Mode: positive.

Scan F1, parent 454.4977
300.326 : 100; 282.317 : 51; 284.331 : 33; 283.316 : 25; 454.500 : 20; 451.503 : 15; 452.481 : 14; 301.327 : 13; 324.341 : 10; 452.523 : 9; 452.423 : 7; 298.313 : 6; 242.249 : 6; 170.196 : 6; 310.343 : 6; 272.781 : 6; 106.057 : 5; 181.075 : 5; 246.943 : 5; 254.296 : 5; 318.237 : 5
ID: Tentative composition C30H64NO+. This scan alone may not settle the call. (p = 0.78). Retention 10.7 min.
Peaks: 454.500 = C30H64NO+ precursor | 300.326 = C19H42NO+ | 298.313 = C19H40NO+ | 284.331 = C19H42N+ | 282.317 = C19H40N+ | 242.249 = C15H32NO+

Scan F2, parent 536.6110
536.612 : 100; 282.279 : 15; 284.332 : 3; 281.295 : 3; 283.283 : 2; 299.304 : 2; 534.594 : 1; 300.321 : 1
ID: Tentative composition C37H78N+. Retention 10.4 min.

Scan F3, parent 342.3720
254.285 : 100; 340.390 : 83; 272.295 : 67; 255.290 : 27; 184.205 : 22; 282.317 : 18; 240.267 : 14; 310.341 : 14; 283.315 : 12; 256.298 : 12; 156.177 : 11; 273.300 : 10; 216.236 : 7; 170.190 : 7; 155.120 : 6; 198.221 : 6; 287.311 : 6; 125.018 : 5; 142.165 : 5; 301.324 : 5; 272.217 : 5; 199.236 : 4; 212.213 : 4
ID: Unassigned. Retention 10.5 min.

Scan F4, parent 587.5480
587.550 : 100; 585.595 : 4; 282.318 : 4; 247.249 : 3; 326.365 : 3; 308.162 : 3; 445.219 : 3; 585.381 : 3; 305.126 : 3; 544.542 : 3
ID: Composition C36H72N2NaO2+; not identified further. This ion alone may not settle the call. Retention 11.4 min.

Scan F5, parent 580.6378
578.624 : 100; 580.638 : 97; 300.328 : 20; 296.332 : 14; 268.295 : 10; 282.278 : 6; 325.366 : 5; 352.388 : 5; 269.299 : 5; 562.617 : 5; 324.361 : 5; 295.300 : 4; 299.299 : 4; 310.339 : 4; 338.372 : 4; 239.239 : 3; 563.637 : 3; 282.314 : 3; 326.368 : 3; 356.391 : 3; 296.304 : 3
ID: Tentative composition C39H82NO+. This scan alone may not settle the call. Retention 10.5 min.

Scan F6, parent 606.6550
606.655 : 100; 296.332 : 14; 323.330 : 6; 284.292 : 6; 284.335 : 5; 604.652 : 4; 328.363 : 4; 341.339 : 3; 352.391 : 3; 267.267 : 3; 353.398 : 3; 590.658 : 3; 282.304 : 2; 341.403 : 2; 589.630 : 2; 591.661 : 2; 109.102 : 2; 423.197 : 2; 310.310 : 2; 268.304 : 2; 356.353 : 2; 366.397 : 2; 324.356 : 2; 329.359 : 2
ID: Precursor loses NH3 to 589.630. Small ions: 109.102 C8H13+. Retention 11.6 min.

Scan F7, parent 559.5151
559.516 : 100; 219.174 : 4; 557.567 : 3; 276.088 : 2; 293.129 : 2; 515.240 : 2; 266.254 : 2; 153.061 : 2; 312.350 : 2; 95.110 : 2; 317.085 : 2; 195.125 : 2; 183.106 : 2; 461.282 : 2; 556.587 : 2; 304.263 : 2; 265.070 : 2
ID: Composition C34H68N2NaO2+; not identified further. This ion alone may not settle the call. Retention 10.4 min.

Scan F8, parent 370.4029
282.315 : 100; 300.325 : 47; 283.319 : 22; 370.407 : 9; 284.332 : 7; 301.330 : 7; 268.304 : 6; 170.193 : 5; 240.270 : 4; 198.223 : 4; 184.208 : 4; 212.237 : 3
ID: Tentative composition C24H52NO+. This scan alone may not settle the call. (p = 0.79). Retention 11.4 min.
Peaks: 370.407 = C24H52NO+ precursor | 284.332 = C19H42N+ | 282.315 = C19H40N+ | 240.270 = C16H34N+

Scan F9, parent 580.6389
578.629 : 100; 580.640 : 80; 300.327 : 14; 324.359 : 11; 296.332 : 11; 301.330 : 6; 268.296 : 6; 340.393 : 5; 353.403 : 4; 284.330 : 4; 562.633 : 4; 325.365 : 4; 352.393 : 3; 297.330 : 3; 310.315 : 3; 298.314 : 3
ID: Tentative composition C39H82NO+. Retention 11.2 min.

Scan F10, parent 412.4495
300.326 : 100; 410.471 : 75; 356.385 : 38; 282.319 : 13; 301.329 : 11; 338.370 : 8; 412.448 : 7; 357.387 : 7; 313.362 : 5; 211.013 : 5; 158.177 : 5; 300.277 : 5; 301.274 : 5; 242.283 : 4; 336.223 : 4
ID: Tentative composition C27H58NO+. This scan alone may not settle the call. Retention 11.1 min.

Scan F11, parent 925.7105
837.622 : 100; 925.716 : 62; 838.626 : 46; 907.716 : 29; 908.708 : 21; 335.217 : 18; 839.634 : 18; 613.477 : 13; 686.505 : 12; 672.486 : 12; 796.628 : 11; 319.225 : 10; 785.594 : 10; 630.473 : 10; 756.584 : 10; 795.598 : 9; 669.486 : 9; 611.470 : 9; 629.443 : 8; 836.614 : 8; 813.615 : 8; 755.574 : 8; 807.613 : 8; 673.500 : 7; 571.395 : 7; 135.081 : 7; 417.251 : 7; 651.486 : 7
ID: Tentative composition C55H98NaO9+. (p = 0.61). Retention 11.0 min.
Peaks: 925.716 = C55H98NaO9+ precursor | 908.708 = C55H97NaO8+• | 837.622 = C50H86NaO8+ | 807.613 = C49H84NaO7+ | 796.628 = C48H85NaO7+• | 673.500 = C39H70NaO7+ | 319.225 = C18H32NaO3+ | 135.081 = C9H11O+

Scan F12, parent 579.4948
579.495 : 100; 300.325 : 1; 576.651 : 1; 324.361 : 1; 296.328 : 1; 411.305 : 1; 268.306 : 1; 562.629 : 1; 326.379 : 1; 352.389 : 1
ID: Tentative composition C34H68NaO5+. This ion alone may not settle the call. Retention 10.6 min.

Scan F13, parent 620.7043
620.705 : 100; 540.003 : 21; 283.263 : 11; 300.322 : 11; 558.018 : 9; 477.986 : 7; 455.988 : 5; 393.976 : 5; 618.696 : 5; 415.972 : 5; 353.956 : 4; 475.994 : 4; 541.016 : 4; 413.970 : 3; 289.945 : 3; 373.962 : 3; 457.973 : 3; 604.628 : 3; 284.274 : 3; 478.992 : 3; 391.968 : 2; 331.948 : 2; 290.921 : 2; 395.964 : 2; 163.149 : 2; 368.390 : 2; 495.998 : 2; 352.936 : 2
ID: Reads as inorganic or metal-containing ion. This scan alone may not settle the call. (p = 0.78). Retention 10.4 min.

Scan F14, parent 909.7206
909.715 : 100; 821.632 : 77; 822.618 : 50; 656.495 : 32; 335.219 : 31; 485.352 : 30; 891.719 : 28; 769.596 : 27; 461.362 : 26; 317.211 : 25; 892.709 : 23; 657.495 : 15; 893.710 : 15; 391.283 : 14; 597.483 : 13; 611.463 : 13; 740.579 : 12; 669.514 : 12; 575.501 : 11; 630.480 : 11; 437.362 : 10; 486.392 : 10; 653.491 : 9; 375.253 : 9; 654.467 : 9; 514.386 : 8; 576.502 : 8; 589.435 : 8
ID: Tentative composition C55H98NaO8+. Retention 11.5 min.
Peaks: 909.715 = C55H98NaO8+ precursor | 821.632 = C50H86NaO7+ | 769.596 = C46H82NaO7+ | 611.463 = C37H64NaO5+ | 575.501 = C35H68NaO4+ | 485.352 = C27H49O7+ | 391.283 = C22H40NaO4+ | 335.219 = C18H32NaO4+

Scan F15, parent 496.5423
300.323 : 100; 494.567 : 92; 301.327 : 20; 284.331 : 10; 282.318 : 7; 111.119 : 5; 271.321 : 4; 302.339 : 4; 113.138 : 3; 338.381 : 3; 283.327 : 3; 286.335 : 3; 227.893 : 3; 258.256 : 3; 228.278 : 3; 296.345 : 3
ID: Tentative composition C33H70NO+. This scan alone may not settle the call. Some main peaks are unassigned, so the spectrum may be mixed. Retention 11.6 min.

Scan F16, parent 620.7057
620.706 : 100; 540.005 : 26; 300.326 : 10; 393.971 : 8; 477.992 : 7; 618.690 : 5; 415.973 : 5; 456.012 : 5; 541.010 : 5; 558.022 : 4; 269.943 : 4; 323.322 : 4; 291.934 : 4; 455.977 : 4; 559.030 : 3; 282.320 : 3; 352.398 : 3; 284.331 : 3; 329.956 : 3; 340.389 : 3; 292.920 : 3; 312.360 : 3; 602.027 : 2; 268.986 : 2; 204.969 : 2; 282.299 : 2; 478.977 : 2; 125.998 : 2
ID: Reads as inorganic or metal-containing ion. This scan alone may not settle the call. (p = 0.67). Retention 11.5 min.

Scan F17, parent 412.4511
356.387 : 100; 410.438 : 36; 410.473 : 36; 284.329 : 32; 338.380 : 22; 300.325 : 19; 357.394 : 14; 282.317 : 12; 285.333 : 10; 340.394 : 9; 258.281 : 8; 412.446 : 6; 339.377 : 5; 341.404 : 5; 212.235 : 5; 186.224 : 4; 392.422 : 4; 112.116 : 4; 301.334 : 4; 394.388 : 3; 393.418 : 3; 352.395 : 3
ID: Tentative composition C27H58NO+. This scan alone may not settle the call. Retention 10.7 min.

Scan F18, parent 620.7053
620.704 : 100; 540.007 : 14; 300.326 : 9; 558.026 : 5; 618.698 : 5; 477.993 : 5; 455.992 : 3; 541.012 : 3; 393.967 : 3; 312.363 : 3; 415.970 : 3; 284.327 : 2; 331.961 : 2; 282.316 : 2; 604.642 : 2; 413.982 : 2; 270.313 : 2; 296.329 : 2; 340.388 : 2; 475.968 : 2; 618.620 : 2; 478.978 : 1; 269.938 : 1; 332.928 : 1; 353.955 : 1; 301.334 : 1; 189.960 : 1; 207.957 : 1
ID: Reads as inorganic or metal-containing ion. This scan alone may not settle the call. (p = 0.78). Retention 11.0 min.

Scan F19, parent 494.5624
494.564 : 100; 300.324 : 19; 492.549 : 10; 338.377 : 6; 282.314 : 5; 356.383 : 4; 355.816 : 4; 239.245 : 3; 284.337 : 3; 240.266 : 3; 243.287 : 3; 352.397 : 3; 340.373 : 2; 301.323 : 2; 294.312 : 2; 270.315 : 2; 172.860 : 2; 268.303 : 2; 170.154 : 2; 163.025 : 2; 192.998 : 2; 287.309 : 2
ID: Tentative composition C34H72N+. This scan alone may not settle the call. Retention 11.1 min.

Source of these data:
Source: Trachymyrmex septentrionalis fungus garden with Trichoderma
Acquired on: impact
Material: fungus garden
Extract: dichloromethane-methanol 2:1
Treatment: Trichoderma sp. JKS1879
Dataset: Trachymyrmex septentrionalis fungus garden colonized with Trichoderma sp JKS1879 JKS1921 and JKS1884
